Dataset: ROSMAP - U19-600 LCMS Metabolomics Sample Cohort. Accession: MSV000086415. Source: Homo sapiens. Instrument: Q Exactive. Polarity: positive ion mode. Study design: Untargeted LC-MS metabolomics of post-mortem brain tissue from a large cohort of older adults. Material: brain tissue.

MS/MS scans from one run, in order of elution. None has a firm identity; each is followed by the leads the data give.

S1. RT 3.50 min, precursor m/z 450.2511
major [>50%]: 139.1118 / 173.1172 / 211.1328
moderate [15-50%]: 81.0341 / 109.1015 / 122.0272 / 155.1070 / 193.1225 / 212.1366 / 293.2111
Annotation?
Small ions: 173.1172 C9H17O3+, 155.1070 C9H15O2+, 139.1118 C9H15O+, 109.1015 C8H13+, 81.0341 C5H5O+.

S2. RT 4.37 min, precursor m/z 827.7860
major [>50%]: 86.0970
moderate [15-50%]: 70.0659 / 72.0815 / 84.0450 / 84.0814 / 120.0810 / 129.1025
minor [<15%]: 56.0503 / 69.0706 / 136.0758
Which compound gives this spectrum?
Small ions: 136.0758 C8H10NO+, 129.1025 C6H13N2O+, 120.0810 C8H10N+, 86.0970 C5H12N+, 84.0814 C5H10N+, 84.0450 C4H6NO+. Commonly read as 120.0810 (phenylalanine immonium), 86.0970 (leucine or isoleucine immonium), 84.0814 (lysine or pipecolate immonium), though other structures fit.

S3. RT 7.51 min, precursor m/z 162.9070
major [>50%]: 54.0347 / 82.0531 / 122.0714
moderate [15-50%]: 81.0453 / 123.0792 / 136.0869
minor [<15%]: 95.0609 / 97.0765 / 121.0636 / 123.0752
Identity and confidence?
No annotation.

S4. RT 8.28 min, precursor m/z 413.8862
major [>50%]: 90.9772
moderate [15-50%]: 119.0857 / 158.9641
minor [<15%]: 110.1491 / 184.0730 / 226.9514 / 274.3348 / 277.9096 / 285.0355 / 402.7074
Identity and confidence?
Reads as inorganic or metal-containing ion. Confidence 0.80.
